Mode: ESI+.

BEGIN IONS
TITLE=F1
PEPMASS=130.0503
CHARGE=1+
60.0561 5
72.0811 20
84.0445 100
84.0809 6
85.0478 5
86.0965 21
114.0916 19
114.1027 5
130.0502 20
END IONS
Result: C5H8NO3+; most likely C5H7NO3 as [M+H]+. No structure assigned. Retention 0.3 min.
Peak formulas, by exact mass: 84.0445 C4H6NO+ (loss of CH2O2); 130.0502 C5H8NO3+ (precursor)
Ranked candidates: Pyroglutamic acid, O=C1CCC(C(=O)O)N1 as [M+H]+: 31%; 4-hydroxy-2,3-dihydro-1H-pyrrole-2-carboxylic acid, O=C(O)C1CC(O)=CN1 as [M+H]+: 8%; 3,4-dihydro-2H-1,4-oxazine-3-carboxylic acid, O=C(O)C1COC=CN1 as [M+H]+: 5%; glutamic acid, NC(CCC(=O)O)C(=O)O as [M+H-H2O]+: 5%; none of these: 51%

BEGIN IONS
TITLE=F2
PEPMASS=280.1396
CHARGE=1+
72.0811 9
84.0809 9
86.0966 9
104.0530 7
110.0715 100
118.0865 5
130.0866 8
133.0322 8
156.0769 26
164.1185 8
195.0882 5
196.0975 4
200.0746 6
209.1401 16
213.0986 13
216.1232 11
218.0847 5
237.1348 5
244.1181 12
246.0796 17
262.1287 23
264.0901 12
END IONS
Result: The ion is C11H22NO7+. This scan alone may not settle the call. Retention 0.3 min.

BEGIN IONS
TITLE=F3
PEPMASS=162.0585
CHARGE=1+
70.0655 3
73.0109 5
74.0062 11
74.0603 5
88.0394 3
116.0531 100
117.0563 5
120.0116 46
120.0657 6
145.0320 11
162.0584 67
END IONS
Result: Tentatively S-allyl-L-cysteine, C=CCSCC(N)C(=O)O (C6H11NO2S, [M+H]+). Likely class: Carboxylic acids and derivatives. Retention 0.3 min.
Peak formulas, by exact mass: 73.0109 C3H5S+ (loss of C3H7NO2); 74.0062 C2H4NS+ (loss of C4H8O2); 74.0603 C3H8NO+ (loss of C3H4OS); 116.0531 C5H10NS+ (loss of CH2O2); 120.0116 C3H6NO2S+ (loss of C3H6); 145.0320 C6H9O2S+ (loss of NH3); 162.0584 C6H12NO2S+ (precursor)
Ranked candidates for C6H11NO2S [M+H]+: S-allyl-L-cysteine, C=CCSCC(N)C(=O)O: 58%; 6-methylthiomorpholine-3-carboxylic acid, CC1CNC(C(=O)O)CS1: 5%; 5-methylthiomorpholine-3-carboxylic acid, CC1CSCC(C(=O)O)N1: 3%; none of these: 34%

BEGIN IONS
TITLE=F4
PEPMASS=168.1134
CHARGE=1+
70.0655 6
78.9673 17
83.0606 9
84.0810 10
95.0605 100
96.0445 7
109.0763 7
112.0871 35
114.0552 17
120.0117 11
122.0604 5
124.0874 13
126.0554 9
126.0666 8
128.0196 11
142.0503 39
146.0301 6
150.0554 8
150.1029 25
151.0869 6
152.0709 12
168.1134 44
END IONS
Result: [M+H]+ of C8H13N3O; a weak lead is N-[2-(1H-imidazol-5-yl)ethyl]propanamide, CCC(=O)NCCc1cnc[nH]1 or something close to it. This structure is predicted, not taken from a compound database. Retention 0.3 min.
Peak formulas, by exact mass: 70.0655 C4H8N+ (loss of C4H6N2O); 83.0606 C4H7N2+ (loss of C4H7NO); 84.0810 C5H10N+ (loss of C3H4N2O); 95.0605 C5H7N2+ (loss of C3H7NO); 96.0445 C5H6NO+ (loss of C3H8N2); 109.0763 C6H9N2+ (loss of C2H5NO); 112.0871 C5H10N3+ (loss of C3H4O); 122.0604 C7H8NO+ (loss of CH6N2); 124.0874 C6H10N3+ (loss of C2H4O); 126.0666 C5H8N3O+ (loss of C3H6); 150.1029 C8H12N3+ (loss of H2O); 151.0869 C8H11N2O+ (loss of NH3); 168.1134 C8H14N3O+ (precursor)
Ranked candidates for C8H13N3O [M+H]+: N-[2-(1H-imidazol-5-yl)ethyl]propanamide, CCC(=O)NCCc1cnc[nH]1 (in silico): 69%; none of these: 31%

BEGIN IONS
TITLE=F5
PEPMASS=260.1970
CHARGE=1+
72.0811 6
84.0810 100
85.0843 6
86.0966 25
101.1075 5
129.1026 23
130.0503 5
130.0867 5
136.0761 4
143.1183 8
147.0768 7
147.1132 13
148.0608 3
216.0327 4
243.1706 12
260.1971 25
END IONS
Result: [M+H]+ of C12H25N3O3; a weak lead is H-Lys-Leu-OH, CC(C)CC(NC(=O)C(N)CCCCN)C(=O)O or something close to it. Likely class: Carboxylic acids and derivatives. Retention 0.3 min.
Peak formulas, by exact mass: 72.0811 C4H10N+; 84.0810 C5H10N+; 86.0966 C5H12N+; 101.1075 C5H13N2+; 129.1026 C6H13N2O+; 130.0503 C5H8NO3+; 130.0867 C6H12NO2+; 143.1183 C7H15N2O+; 147.0768 C5H11N2O3+; 147.1132 C6H15N2O2+; 243.1706 C12H23N2O3+ (loss of NH3); 260.1971 C12H26N3O3+ (precursor)
Ranked candidates for C12H25N3O3 [M+H]+: H-Lys-Leu-OH, CC(C)CC(NC(=O)C(N)CCCCN)C(=O)O: 56%; Lysyl-Isoleucine, CCC(C)C(NC(=O)C(N)CCCCN)C(=O)O: 4%; none of these: 40%

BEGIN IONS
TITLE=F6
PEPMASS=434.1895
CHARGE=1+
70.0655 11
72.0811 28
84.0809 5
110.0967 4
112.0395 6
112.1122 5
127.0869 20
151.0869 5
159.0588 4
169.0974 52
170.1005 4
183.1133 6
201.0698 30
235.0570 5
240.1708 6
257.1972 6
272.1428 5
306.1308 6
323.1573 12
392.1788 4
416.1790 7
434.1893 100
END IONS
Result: C17H32N5O4S2+; most likely C17H31N5O4S2 as [M+H]+. No structure assigned. Likely class: Carboxylic acids and derivatives. Retention 0.4 min.
Peak formulas, by exact mass: 70.0655 C4H8N+; 72.0811 C4H10N+; 84.0809 C5H10N+; 110.0967 C7H12N+; 112.0395 C5H6NO2+; 112.1122 C7H14N+; 127.0869 C6H11N2O+; 151.0869 C8H11N2O+; 159.0588 C6H11N2OS+; 169.0974 C8H13N2O2+; 183.1133 C9H15N2O2+; 240.1708 C12H22N3O2+; 257.1972 C12H25N4O2+; 272.1428 C12H22N3O2S+; 306.1308 C12H24N3O2S2+; 323.1573 C12H27N4O2S2+; 392.1788 C15H30N5O3S2+ (loss of C2H2O); 416.1790 C17H30N5O3S2+ (loss of H2O); 434.1893 C17H32N5O4S2+ (precursor)

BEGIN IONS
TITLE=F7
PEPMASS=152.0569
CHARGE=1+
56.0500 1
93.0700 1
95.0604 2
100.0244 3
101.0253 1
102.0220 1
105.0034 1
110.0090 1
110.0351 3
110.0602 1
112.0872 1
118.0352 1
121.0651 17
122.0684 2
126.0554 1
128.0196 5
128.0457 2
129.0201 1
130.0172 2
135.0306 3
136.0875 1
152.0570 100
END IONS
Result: The ion is C5H6N5O+. Retention 0.4 min.

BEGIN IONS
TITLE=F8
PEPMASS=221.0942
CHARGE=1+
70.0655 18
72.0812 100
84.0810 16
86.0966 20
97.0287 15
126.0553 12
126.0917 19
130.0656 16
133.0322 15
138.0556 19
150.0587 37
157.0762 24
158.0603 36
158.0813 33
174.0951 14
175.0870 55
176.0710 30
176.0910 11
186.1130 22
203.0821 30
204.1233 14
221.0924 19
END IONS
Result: Best ion formula, uncertain: C8H17N2O3S+. Retention 0.4 min.
Peak formulas, by exact mass: 70.0655 C4H8N+; 72.0812 C4H10N+; 84.0810 C5H10N+; 86.0966 C5H12N+; 97.0287 C5H5O2+; 126.0553 C6H8NO2+ (loss of C2H9NOS); 126.0917 C7H12NO+ (loss of CH5NO2S); 133.0322 C5H9O2S+ (loss of C3H8N2O); 138.0556 C7H8NO2+ (loss of CH9NOS); 150.0587 C5H12NO2S+ (loss of C3H5NO); 158.0813 C7H12NO3+ (loss of CH5NS)
Ranked candidates for C8H16N2O3S [M+H]+: Alanyl-methionine, CSCCC(NC(=O)C(C)N)C(=O)O: 36%; none of these: 64%

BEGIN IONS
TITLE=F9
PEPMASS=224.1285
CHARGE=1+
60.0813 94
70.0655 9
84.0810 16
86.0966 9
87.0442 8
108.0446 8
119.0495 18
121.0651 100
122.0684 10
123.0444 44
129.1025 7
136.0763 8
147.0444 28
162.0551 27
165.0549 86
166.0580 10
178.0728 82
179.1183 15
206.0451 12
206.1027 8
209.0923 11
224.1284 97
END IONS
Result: Best ion formula, uncertain: C12H18NO3+. Retention 0.4 min.
Peak formulas, by exact mass: 60.0813 C3H10N+; 70.0655 C4H8N+; 84.0810 C5H10N+; 86.0966 C5H12N+; 87.0442 C4H7O2+; 108.0446 C6H6NO+; 119.0495 C8H7O+; 121.0651 C8H9O+; 123.0444 C7H7O2+; 136.0763 C8H10NO+ (loss of C4H8O2); 147.0444 C9H7O2+ (loss of C3H11NO); 162.0551 C9H8NO2+ (loss of C3H10O); 165.0549 C9H9O3+ (loss of C3H9N); 224.1284 C12H18NO3+ (precursor)

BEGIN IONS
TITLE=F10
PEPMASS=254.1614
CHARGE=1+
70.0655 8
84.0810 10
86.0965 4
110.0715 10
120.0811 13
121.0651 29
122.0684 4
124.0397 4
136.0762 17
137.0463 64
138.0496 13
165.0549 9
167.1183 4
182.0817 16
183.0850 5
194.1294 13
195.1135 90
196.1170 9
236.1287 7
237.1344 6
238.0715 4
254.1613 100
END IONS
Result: C11H20N5O2+; most likely C11H19N5O2 as [M+H]+. No structure assigned. Retention 0.4 min.
Peak formulas, by exact mass: 70.0655 C4H8N+; 84.0810 C5H10N+; 86.0965 C5H12N+; 110.0715 C5H8N3+; 120.0811 C8H10N+; 121.0651 C8H9O+; 124.0397 C6H6NO2+; 136.0762 C8H10NO+; 137.0463 C5H5N4O+; 167.1183 C9H15N2O+ (loss of C2H5N3O); 194.1294 C10H16N3O+ (loss of CH4N2O); 195.1135 C10H15N2O2+ (loss of CH5N3); 237.1344 C11H17N4O2+ (loss of NH3); 254.1613 C11H20N5O2+ (precursor)
Ranked candidates for C11H19N5O2 [M+H]+: Verpacamide A, NC(N)=NCCCC1NC(=O)C2CCCN2C1=O: 51%; none of these: 49%

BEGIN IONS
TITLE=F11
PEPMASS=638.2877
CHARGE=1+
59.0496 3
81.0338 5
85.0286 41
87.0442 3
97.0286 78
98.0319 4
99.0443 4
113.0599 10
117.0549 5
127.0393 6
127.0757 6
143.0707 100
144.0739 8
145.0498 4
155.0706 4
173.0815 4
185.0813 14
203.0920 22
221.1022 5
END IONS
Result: C24H48NO18+; most likely C24H44O18 as [M+NH4]+. No structure assigned. Likely class: Organooxygen compounds. Retention 0.4 min.
Peak formulas, by exact mass: 81.0338 C5H5O+; 85.0286 C4H5O2+; 97.0286 C5H5O2+; 113.0599 C6H9O2+; 117.0549 C5H9O3+; 127.0393 C6H7O3+; 127.0757 C7H11O2+; 143.0707 C7H11O3+; 155.0706 C8H11O3+; 173.0815 C8H13O4+; 185.0813 C9H13O4+; 203.0920 C9H15O5+; 221.1022 C9H17O6+

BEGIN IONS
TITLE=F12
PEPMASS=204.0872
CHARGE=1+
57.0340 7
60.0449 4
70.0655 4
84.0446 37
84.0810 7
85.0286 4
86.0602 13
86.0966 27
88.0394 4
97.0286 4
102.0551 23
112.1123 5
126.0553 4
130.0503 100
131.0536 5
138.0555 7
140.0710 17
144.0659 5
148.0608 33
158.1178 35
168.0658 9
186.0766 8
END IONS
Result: [M+H]+ of C8H13NO5; a weak lead is 2-(propanoylamino)pentanedioic acid, CCC(=O)NC(CCC(=O)O)C(=O)O or something close to it. Likely class: Carboxylic acids and derivatives. Retention 0.4 min.
Peak formulas, by exact mass: 57.0340 C3H5O+; 60.0449 C2H6NO+; 84.0446 C4H6NO+; 84.0810 C5H10N+; 86.0602 C4H8NO+; 86.0966 C5H12N+; 102.0551 C4H8NO2+; 126.0553 C6H8NO2+ (loss of C2H6O3); 130.0503 C5H8NO3+ (loss of C3H6O2); 138.0555 C7H8NO2+ (loss of CH6O3); 140.0710 C7H10NO2+ (loss of CH2O2 + H2O); 144.0659 C6H10NO3+ (loss of C2H4O2); 148.0608 C5H10NO4+ (loss of C3H4O); 168.0658 C8H10NO3+ (loss of 2 H2O); 186.0766 C8H12NO4+ (loss of H2O)
Ranked candidates for C8H13NO5 [M+H]+: 2-(propanoylamino)pentanedioic acid, CCC(=O)NC(CCC(=O)O)C(=O)O: 42%; none of these: 58%

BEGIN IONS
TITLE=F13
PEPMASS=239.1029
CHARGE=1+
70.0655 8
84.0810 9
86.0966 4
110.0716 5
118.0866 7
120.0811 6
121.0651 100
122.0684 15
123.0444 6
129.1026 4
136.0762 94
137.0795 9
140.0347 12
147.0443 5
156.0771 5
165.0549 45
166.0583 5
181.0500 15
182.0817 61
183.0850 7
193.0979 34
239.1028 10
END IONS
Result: [M+H]+ of C11H14N2O4; probably Gly-Tyr, NCC(=O)NC(Cc1ccc(O)cc1)C(=O)O or a near isomer. Likely class: Carboxylic acids and derivatives. Retention 0.4 min.
Peak formulas, by exact mass: 70.0655 C4H8N+; 84.0810 C5H10N+; 86.0966 C5H12N+; 118.0866 C5H12NO2+; 120.0811 C8H10N+; 121.0651 C8H9O+; 123.0444 C7H7O2+; 136.0762 C8H10NO+; 140.0347 C6H6NO3+ (loss of C5H9NO); 147.0443 C9H7O2+ (loss of C2H8N2O2); 165.0549 C9H9O3+ (loss of C2H6N2O); 181.0500 C9H9O4+ (loss of C2H6N2); 182.0817 C9H12NO3+ (loss of C2H3NO); 193.0979 C10H13N2O2+ (loss of CH2O2); 239.1028 C11H15N2O4+ (precursor)
Ranked candidates for C11H14N2O4 [M+H]+: Gly-Tyr, NCC(=O)NC(Cc1ccc(O)cc1)C(=O)O: 88%; none of these: 12%

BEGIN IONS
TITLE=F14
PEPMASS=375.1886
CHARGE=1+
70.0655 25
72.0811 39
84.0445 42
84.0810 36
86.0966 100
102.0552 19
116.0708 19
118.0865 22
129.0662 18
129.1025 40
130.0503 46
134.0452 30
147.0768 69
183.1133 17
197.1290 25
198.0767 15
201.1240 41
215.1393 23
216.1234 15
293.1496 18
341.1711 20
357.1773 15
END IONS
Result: [M+H]+ of C15H26N4O7; a weak lead is Leu-Asp-Gln, CC(C)CC(N)C(=O)NC(CC(=O)O)C(=O)NC(CCC(N)=O)C(=O)O or something close to it. Likely class: Polypeptides. Retention 0.4 min.
Peak formulas, by exact mass: 70.0655 C4H8N+; 72.0811 C4H10N+; 84.0445 C4H6NO+; 84.0810 C5H10N+; 86.0966 C5H12N+; 102.0552 C4H8NO2+; 116.0708 C5H10NO2+; 118.0865 C5H12NO2+; 129.0662 C5H9N2O2+; 129.1025 C6H13N2O+; 130.0503 C5H8NO3+; 134.0452 C4H8NO4+; 147.0768 C5H11N2O3+; 183.1133 C9H15N2O2+; 197.1290 C10H17N2O2+; 198.0767 C9H12NO4+; 201.1240 C9H17N2O3+; 215.1393 C10H19N2O3+; 216.1234 C10H18NO4+; 357.1773 C15H25N4O6+ (loss of H2O)
Ranked candidates for C15H26N4O7 [M+H]+: Leu-Asp-Gln, CC(C)CC(N)C(=O)NC(CC(=O)O)C(=O)NC(CCC(N)=O)C(=O)O: 16%; none of these: 84%

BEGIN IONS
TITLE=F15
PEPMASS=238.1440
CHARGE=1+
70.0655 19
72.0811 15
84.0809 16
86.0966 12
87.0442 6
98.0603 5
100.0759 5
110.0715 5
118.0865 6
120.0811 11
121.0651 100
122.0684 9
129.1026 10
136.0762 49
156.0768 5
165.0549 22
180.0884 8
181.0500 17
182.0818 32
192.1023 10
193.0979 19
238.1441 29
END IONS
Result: C13H20NO3+; most likely C13H19NO3 as [M+H]+. No structure assigned. Retention 0.5 min.
Peak formulas, by exact mass: 70.0655 C4H8N+; 72.0811 C4H10N+; 84.0809 C5H10N+; 86.0966 C5H12N+; 87.0442 C4H7O2+; 98.0603 C5H8NO+; 100.0759 C5H10NO+; 118.0865 C5H12NO2+; 120.0811 C8H10N+; 121.0651 C8H9O+; 136.0762 C8H10NO+; 165.0549 C9H9O3+ (loss of C4H11N); 182.0818 C9H12NO3+ (loss of C4H8); 192.1023 C11H14NO2+ (loss of C2H6O); 238.1441 C13H20NO3+ (precursor)

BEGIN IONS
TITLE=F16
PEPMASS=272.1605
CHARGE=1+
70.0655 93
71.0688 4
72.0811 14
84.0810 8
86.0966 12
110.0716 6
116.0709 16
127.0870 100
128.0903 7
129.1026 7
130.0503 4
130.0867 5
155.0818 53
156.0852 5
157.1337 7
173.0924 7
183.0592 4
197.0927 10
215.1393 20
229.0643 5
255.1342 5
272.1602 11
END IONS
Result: [M+H]+ of C12H21N3O4; a weak lead is Gly-Pro-Val, CC(C)C(NC(=O)C1CCCN1C(=O)CN)C(=O)O or something close to it. Likely class: Polypeptides. Retention 0.5 min.
Peak formulas, by exact mass: 70.0655 C4H8N+; 72.0811 C4H10N+; 84.0810 C5H10N+; 86.0966 C5H12N+; 110.0716 C5H8N3+; 116.0709 C5H10NO2+; 127.0870 C6H11N2O+; 129.1026 C6H13N2O+; 130.0503 C5H8NO3+; 130.0867 C6H12NO2+; 155.0818 C7H11N2O2+; 157.1337 C8H17N2O+; 173.0924 C7H13N2O3+ (loss of C5H9NO); 197.0927 C9H13N2O3+ (loss of C3H9NO); 215.1393 C10H19N2O3+ (loss of C2H3NO); 255.1342 C12H19N2O4+ (loss of NH3); 272.1602 C12H22N3O4+ (precursor)
Ranked candidates for C12H21N3O4 [M+H]+: Gly-Pro-Val, CC(C)C(NC(=O)C1CCCN1C(=O)CN)C(=O)O: 66%; none of these: 34%

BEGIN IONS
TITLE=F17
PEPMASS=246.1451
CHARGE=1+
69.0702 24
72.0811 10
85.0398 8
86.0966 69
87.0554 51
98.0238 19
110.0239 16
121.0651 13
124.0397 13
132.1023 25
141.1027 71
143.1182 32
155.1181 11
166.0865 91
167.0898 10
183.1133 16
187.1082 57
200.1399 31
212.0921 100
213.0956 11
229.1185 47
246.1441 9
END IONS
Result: C10H20N3O4+; most likely C10H19N3O4 as [M+H]+. No structure assigned. Retention 0.5 min.
Peak formulas, by exact mass: 69.0702 C5H9+; 72.0811 C4H10N+; 85.0398 C3H5N2O+; 86.0966 C5H12N+; 87.0554 C3H7N2O+; 98.0238 C4H4NO2+; 110.0239 C5H4NO2+; 121.0651 C8H9O+; 124.0397 C6H6NO2+; 132.1023 C6H14NO2+; 141.1027 C7H13N2O+; 143.1182 C7H15N2O+; 155.1181 C8H15N2O+ (loss of C2H5NO3); 166.0865 C9H12NO2+ (loss of CH8N2O2); 183.1133 C9H15N2O2+ (loss of CH5NO2); 187.1082 C8H15N2O3+ (loss of C2H5NO); 200.1399 C9H18N3O2+ (loss of CH2O2); 229.1185 C10H17N2O4+ (loss of NH3); 246.1441 C10H20N3O4+ (precursor)
Ranked candidates for C10H19N3O4 [M+H]+: Asparaginyl-Isoleucine, CCC(C)C(NC(=O)C(N)CC(N)=O)C(=O)O: 18%; Asn-Leu, CC(C)CC(NC(=O)C(N)CC(N)=O)C(=O)O: 4%; none of these: 78%

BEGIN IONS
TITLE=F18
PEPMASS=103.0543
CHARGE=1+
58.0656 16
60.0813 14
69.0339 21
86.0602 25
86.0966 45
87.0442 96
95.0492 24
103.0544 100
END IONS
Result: Formula: undetermined. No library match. Retention 0.5 min.

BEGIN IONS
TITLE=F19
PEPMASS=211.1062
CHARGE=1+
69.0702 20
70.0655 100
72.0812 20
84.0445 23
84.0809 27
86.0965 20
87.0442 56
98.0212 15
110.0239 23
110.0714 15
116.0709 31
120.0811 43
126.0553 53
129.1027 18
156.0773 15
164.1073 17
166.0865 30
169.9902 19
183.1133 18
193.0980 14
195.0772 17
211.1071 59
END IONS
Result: C8H16N2NaO3+; most likely C8H16N2O3 as [M+Na]+. No structure assigned. Likely class: Carboxylic acids and derivatives. This scan alone may not settle the call. Retention 0.5 min.
Peak formulas, by exact mass: 69.0702 C5H9+; 70.0655 C4H8N+; 72.0812 C4H10N+; 84.0445 C4H6NO+; 84.0809 C5H10N+; 86.0965 C5H12N+; 87.0442 C4H7O2+; 98.0212 C2H5NNaO2+; 110.0239 C5H4NO2+; 116.0709 C5H10NO2+ (loss of C3H6NNaO); 120.0811 C8H10N+ (loss of H6NNaO3); 126.0553 C6H8NO2+ (loss of C2H8NNaO); 129.1027 C6H13N2O+ (loss of C2H3NaO2); 211.1071 C8H16N2NaO3+ (precursor)

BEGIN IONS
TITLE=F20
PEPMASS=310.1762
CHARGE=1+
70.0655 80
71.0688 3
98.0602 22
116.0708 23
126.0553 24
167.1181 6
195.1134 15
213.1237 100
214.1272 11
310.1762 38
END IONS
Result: [M+H]+ of C15H23N3O4; probably Pro-Pro-Pro, O=C(O)C1CCCN1C(=O)C1CCCN1C(=O)C1CCCN1 or a near isomer. Likely class: Polypeptides. Retention 0.6 min.
Peak formulas, by exact mass: 70.0655 C4H8N+; 98.0602 C5H8NO+; 116.0708 C5H10NO2+; 126.0553 C6H8NO2+; 167.1181 C9H15N2O+; 195.1134 C10H15N2O2+; 213.1237 C10H17N2O3+ (loss of C5H7NO); 310.1762 C15H24N3O4+ (precursor)
Ranked candidates for C15H23N3O4 [M+H]+: Pro-Pro-Pro, O=C(O)C1CCCN1C(=O)C1CCCN1C(=O)C1CCCN1: 79%; none of these: 21%

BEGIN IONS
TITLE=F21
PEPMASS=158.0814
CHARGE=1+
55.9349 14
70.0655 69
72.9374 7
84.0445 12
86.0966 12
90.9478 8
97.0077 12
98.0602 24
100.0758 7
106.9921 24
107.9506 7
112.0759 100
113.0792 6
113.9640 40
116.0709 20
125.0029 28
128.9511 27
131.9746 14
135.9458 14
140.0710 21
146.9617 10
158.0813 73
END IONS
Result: [M+H]+ of C7H11NO3, probably N-acetylproline, CC(=O)N1CCCC1C(=O)O. Retention 0.6 min.
Peak formulas, by exact mass: 70.0655 C4H8N+ pyrrolinium (proline/pyrrolidine immonium); 84.0445 C4H6NO+ (loss of C3H6O2); 86.0966 C5H12N+ (loss of C2O3); 98.0602 C5H8NO+ (loss of C2H4O2); 100.0758 C5H10NO+ (loss of C2H2O2); 112.0759 C6H10NO+ (loss of CH2O2); 116.0709 C5H10NO2+ (loss of C2H2O); 140.0710 C7H10NO2+ (loss of H2O); 158.0813 C7H12NO3+ (precursor)
Ranked candidates for C7H11NO3 [M+H]+: N-acetylproline, CC(=O)N1CCCC1C(=O)O: 72%; none of these: 28%

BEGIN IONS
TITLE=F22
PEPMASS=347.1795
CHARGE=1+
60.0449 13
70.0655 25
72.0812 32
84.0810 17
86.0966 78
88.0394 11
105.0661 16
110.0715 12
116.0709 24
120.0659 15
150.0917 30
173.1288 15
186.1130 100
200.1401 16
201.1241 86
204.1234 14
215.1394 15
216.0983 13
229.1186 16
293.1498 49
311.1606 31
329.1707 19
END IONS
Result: By mass alone: 173.1288 C8H17N2O2+, 150.0917 C9H12NO+, 120.0659 C4H10NO3+, 116.0709 C5H10NO2+, 110.0715 C5H8N3+, 105.0661 C3H9N2O2+, 88.0394 C3H6NO2+, 86.0966 C5H12N+, 84.0810 C5H10N+, 72.0812 C4H10N+, 70.0655 C4H8N+, 60.0449 C2H6NO+. Commonly read as 86.0966 (leucine or isoleucine immonium), 84.0810 (lysine or pipecolate immonium), 70.0655 (proline immonium), though other structures fit. Formula: undetermined. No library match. Retention 0.6 min.

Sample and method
Organism or sample type: Homo sapiens
Instrument: Q Exactive
Preparation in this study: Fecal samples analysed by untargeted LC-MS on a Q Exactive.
Clinical group: inflammatory bowel disease
Material: feces
Study: IBD Stool Samples Metabolomics
